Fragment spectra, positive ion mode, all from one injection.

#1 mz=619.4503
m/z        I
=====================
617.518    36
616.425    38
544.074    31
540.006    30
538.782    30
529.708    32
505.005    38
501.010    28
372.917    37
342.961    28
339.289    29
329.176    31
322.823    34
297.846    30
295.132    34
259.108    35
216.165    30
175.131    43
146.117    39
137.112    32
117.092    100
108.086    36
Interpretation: Low-mass fragments fit 117.092 C6H13O2+. Formula: undetermined. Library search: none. RT 519 s.

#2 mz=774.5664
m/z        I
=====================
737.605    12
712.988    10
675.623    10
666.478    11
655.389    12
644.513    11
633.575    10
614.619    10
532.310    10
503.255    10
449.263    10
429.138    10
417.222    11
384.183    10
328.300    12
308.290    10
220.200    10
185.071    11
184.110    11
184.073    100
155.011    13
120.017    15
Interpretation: Ion formula probably C42H81NO9P+. Confidence 0.62. RT 535 s.
Peak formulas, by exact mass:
155.011 C3H8O5P+
184.073 C5H15NO4P+
184.110 C6H19NO3P+
328.300 C23H38N+

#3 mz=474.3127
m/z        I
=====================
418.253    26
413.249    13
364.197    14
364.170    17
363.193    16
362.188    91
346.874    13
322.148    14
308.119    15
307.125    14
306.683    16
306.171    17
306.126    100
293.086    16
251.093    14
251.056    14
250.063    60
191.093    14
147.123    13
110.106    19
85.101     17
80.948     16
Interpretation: Ion formula probably C28H45NO3P+. This scan alone may not settle the call. RT 543 s.

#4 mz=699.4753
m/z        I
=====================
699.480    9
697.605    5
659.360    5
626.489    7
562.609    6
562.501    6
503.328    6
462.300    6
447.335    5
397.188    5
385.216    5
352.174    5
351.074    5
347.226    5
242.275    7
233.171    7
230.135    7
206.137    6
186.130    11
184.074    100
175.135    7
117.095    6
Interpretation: Ion formula probably C37H68N2O8P+. RT 546 s.
Peak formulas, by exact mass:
206.137 C9H20NO4+
385.216 C20H34O5P+
462.300 C23H45NO6P+
503.328 C25H48N2O6P+ (C12H20O2 lost)

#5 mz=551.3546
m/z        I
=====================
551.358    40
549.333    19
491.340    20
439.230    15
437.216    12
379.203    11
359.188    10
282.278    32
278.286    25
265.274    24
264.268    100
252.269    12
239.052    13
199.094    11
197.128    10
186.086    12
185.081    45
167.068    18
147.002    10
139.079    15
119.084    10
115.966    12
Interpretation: Ion formula probably C29H52NaO8+. This scan alone may not settle the call. Some main peaks are unassigned, so the spectrum may be mixed. RT 566 s.

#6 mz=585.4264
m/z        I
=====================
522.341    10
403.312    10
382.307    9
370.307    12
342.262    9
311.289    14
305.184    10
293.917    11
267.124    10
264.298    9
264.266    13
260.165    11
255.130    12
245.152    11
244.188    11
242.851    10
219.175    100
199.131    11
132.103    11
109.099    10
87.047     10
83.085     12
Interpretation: Low-mass fragments fit 132.103 C6H14NO2+, 83.085 C6H11+. Formula: undetermined. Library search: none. RT 569 s.

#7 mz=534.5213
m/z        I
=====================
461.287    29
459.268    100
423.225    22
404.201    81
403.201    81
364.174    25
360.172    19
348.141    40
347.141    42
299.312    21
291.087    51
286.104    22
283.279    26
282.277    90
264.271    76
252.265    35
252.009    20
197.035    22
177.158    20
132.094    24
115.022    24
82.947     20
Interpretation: Ion formula probably C35H68NO2+. This scan alone may not settle the call. Some main peaks are unassigned, so the spectrum may be mixed. RT 572 s.

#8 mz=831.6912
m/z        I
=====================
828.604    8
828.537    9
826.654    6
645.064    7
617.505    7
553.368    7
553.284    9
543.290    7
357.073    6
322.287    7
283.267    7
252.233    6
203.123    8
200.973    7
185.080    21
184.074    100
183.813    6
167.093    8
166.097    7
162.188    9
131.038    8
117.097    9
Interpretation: Ion formula probably C47H96N2O7P+. This scan alone may not settle the call. Confidence 0.74. RT 572 s.
Peak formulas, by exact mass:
184.074 C5H15NO4P+
252.233 C16H30NO+

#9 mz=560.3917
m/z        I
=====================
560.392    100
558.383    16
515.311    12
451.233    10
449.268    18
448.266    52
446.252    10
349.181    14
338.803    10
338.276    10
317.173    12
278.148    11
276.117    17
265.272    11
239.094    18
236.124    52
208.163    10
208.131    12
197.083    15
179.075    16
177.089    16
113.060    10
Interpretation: Ion formula probably C31H55NNaO6+. This scan alone may not settle the call. Confidence 0.73. RT 576 s.
Peak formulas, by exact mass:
113.060 C6H9O2+
177.089 C9H14NaO2+
208.131 C10H19NNaO2+
236.124 C11H19NNaO3+
317.173 C17H26NaO4+
446.252 C23H37NNaO6+ (C8H18 lost)
448.266 C23H39NNaO6+ (C8H16 lost)
560.392 C31H55NNaO6+ (precursor)

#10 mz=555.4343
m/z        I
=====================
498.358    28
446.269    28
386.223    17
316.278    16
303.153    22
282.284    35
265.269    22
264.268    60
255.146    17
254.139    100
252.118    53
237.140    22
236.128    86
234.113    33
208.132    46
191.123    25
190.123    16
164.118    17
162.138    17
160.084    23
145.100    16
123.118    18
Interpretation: Ion formula probably C31H59N2O6+. This ion alone may not settle the call. Confidence 0.54. RT 582 s.
Peak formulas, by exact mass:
123.118 C9H15+
145.100 C11H13+
190.123 C12H16NO+
208.132 C12H18NO2+
234.113 C13H16NO3+
236.128 C13H18NO3+
237.140 C16H17N2+
254.139 C13H20NO4+
264.268 C18H34N+
303.153 C13H23N2O6+

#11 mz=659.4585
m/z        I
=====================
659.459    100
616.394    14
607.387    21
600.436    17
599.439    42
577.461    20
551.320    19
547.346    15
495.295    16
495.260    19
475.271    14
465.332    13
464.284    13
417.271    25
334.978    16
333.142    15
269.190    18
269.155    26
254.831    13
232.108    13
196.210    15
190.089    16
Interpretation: Likely formula C36H64N2O7 ([M+Na]+, ion C36H64N2NaO7+). This scan alone may not settle the call. Confidence 0.82. RT 585 s.
Peak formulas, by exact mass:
269.155 C18H21O2+
269.190 C19H25O+
417.271 C22H38N2NaO4+
475.271 C25H40NaO7+ (C11H24N2 lost)
577.461 C34H61N2O5+ (C2H3NaO2 lost)
599.439 C34H60N2NaO5+ (C2H4O2 lost)
659.459 C36H64N2NaO7+ (precursor)

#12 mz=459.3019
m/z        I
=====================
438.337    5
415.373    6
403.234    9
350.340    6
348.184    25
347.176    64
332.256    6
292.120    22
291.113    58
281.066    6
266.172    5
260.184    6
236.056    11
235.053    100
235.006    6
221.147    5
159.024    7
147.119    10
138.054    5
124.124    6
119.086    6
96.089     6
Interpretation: Likely formula C28H43O3P ([M+H]+, ion C28H44O3P+). Confidence 0.87. RT 592 s.
Possible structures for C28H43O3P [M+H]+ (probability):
bis(2,4-ditert-butylphenyl) hydrogen phosphite, CC(C)(C)c1ccc(OP(O)Oc2ccc(C(C)(C)C)cc2C(C)(C)C)c(C(C)(C)C)c1, p=49%
bis(3,5-ditert-butylphenyl) hydrogen phosphite, CC(C)(C)c1cc(OP(O)Oc2cc(C(C)(C)C)cc(C(C)(C)C)c2)cc(C(C)(C)C)c1, p=3%
bis(3,4-ditert-butylphenyl) hydrogen phosphite, CC(C)(C)c1ccc(OP(O)Oc2ccc(C(C)(C)C)c(C(C)(C)C)c2)cc1C(C)(C)C, p=3%
other, p=45%
Peak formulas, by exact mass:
119.086 C9H11+
291.113 C16H20O3P+ (C12H24 lost)
347.176 C20H28O3P+ (C8H16 lost)

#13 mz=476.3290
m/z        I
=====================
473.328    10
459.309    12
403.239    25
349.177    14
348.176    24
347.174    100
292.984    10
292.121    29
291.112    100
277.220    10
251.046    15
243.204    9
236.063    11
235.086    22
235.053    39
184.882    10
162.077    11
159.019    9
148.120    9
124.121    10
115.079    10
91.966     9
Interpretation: [M+NH4]+ of C30H38N2O2; best candidate, uncertain: Elacestrant, CCNCCc1ccc(CN(CC)c2cc(OC)ccc2C2CCc3cc(O)ccc3C2)cc1. This scan alone may not settle the call. Confidence 0.57. RT 592 s.
Possible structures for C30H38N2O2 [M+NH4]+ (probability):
Elacestrant, CCNCCc1ccc(CN(CC)c2cc(OC)ccc2C2CCc3cc(O)ccc3C2)cc1, p=57%
other, p=43%
Peak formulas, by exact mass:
235.086 C15H11N2O+
291.112 C18H15N2O2+ (C12H27N lost)
347.174 C22H23N2O2+ (C8H19N lost)
403.239 C26H31N2O2+ (C4H11N lost)

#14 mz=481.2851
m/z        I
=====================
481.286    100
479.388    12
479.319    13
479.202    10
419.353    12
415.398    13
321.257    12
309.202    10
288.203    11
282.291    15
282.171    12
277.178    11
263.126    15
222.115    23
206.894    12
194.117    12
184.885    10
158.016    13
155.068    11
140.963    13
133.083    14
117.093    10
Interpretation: Composition C28H43NaO3P+; not identified further. This ion alone may not settle the call. RT 593 s.

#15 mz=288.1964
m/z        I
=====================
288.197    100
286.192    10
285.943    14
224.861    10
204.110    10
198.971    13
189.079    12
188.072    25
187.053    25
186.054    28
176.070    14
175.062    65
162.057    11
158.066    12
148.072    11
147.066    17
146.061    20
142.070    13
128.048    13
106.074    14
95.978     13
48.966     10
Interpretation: Composition C18H26NO2+; not identified further. RT 594 s.

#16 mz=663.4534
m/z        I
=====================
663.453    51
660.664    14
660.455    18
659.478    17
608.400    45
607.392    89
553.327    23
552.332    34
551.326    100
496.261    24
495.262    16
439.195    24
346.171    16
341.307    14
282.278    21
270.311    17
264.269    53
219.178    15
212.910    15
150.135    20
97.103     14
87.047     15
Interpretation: Likely formula C42H63O4P ([M+H]+, ion C42H64O4P+). RT 595 s.

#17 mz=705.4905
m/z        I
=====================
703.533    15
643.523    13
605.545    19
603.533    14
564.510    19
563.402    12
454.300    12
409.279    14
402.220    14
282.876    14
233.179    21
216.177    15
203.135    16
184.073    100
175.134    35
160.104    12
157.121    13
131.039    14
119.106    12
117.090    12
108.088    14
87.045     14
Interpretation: Low-mass fragments fit 119.106 C6H15O2+, 87.045 C4H7O2+. Formula: undetermined. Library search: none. RT 600 s.

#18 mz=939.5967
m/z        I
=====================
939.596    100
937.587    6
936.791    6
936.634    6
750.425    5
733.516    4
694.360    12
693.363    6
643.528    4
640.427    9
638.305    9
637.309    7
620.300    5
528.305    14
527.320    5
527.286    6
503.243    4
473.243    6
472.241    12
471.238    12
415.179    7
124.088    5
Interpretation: [M+Na]+ of C56H84O10; best candidate, uncertain: CC(C)(C)c1cc(CCC(=O)OCC(CO)(COC(=O)CCc2cc(C(C)(C)C)c(O)c(C(C)(C)C)c2)COC(=O)CCc2cc(C(C)(C)C)c(O)c(C(C)(C)C)c2)cc(C(C)(C)C)c1O. This ion alone may not settle the call. Confidence 0.60. RT 604 s.
Peak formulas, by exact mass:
637.309 C38H46NaO7+
939.596 C56H84NaO10+ (precursor)

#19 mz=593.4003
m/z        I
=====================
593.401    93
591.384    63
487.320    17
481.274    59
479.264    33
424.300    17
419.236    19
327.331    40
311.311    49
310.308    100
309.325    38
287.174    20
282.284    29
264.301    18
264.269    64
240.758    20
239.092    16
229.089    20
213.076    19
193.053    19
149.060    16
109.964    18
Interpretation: Ion formula probably C32H58NaO8+. This scan alone may not settle the call. Some main peaks are unassigned, so the spectrum may be mixed. RT 605 s.

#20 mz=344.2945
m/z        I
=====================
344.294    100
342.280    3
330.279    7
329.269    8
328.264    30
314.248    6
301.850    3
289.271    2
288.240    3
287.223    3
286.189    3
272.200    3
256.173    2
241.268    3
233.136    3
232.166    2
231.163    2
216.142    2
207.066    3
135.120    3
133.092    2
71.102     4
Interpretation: Ion formula probably C23H38NO+. Confidence 0.81. RT 614 s.
Peak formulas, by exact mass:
272.200 C18H26NO+ (C5H12 lost)
314.248 C21H32NO+ (C2H6 lost)
328.264 C22H34NO+ (CH4 lost)
330.279 C22H36NO+ (CH2 lost)
344.294 C23H38NO+ (precursor)

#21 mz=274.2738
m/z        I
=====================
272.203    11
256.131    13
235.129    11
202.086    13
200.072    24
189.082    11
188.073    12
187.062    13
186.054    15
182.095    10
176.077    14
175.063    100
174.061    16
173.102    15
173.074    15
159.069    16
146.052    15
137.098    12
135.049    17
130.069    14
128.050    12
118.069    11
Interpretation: Ion formula probably C16H36NO2+. Some main peaks are unassigned, so the spectrum may be mixed. RT 616 s.

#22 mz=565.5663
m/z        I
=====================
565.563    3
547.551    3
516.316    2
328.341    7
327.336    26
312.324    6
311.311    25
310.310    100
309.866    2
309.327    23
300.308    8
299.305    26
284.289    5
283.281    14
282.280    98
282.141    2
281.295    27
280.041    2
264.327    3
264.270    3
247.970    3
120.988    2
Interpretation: [M+H]+ of C36H72N2O2; probably N-[2-(hexadecanoylamino)ethyl]octadecanamide, CCCCCCCCCCCCCCCCCC(=O)NCCNC(=O)CCCCCCCCCCCCCCC or a near isomer. Confidence 0.72. RT 617 s.
Possible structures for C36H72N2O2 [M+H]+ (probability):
N-[2-(hexadecanoylamino)ethyl]octadecanamide, CCCCCCCCCCCCCCCCCC(=O)NCCNC(=O)CCCCCCCCCCCCCCC, p=72%
other, p=28%
Peak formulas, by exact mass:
281.295 C18H37N2+
282.280 C18H36NO+
299.305 C18H39N2O+
309.327 C20H41N2+
310.310 C20H40NO+
312.324 C20H42NO+
327.336 C20H43N2O+
565.563 C36H73N2O2+ (precursor)

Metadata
Instrument: maXis
Study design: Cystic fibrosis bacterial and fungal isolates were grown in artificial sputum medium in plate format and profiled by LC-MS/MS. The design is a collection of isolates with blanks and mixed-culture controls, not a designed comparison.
Sample metadata: run type: blank
Data set: CF Strains ASM Media
Keywords: Cystic Fibrosis, isolates, pathogen
Repository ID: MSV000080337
